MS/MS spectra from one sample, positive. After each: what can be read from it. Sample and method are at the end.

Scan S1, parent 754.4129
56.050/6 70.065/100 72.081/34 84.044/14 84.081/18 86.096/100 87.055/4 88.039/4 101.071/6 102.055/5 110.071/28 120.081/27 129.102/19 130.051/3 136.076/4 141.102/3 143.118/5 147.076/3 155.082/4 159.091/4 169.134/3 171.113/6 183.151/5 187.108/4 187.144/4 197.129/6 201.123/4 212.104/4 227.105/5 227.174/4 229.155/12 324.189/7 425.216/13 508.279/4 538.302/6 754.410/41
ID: C36H57N7NaO9+; most likely C36H57N7O9 as [M+Na]+. No structure assigned. This ion alone may not settle the call. tR 211 s.
Assigned peaks: 56.050 C3H6N+; 70.065 C4H8N+; 72.081 C4H10N+; 84.044 C4H6NO+; 84.081 C5H10N+; 86.096 C5H12N+; 87.055 C3H7N2O+; 101.071 C4H9N2O+; 102.055 C4H8NO2+; 110.071 C5H8N3+; 120.081 C8H10N+; 136.076 C8H10NO+; 143.118 C7H15N2O+; 159.091 C10H11N2+; 171.113 C8H15N2O2+; 197.129 C10H17N2O2+; 201.123 C9H17N2O3+; 229.155 C11H21N2O3+; 324.189 C14H27N3NaO4+; 754.410 C36H57N7NaO9+ precursor

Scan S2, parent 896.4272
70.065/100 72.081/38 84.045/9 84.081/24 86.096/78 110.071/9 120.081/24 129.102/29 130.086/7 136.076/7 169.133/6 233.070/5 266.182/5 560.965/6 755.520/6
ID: Best ion formula, uncertain: C41H63N9NaO10S+. This ion alone may not settle the call. tR 213 s.
Assigned peaks: 70.065 C4H8N+; 72.081 C4H10N+; 84.045 C4H6NO+; 84.081 C5H10N+; 86.096 C5H12N+; 110.071 C5H8N3+; 120.081 C8H10N+; 130.086 C6H12NO2+; 136.076 C8H10NO+; 169.133 C9H17N2O+; 233.070 C7H13N4O3S+; 266.182 C9H24N5O4+

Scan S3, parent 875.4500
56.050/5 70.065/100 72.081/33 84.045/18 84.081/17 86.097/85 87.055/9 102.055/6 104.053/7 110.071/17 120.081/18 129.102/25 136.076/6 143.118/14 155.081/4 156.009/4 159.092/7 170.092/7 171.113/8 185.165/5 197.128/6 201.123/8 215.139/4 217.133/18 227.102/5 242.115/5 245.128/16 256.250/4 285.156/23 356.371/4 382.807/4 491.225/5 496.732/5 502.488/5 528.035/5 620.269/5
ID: Best ion formula, uncertain: C41H64N9O10S+. The selected precursor is its M+1 isotope peak. tR 213 s.

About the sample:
Species: Mus musculus
Instrument: Q Exactive
Method: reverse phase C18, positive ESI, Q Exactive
Extract: methanol-water (1:1)
Material: duodenum
Study: ABX 3D Mouse Plates 1-16
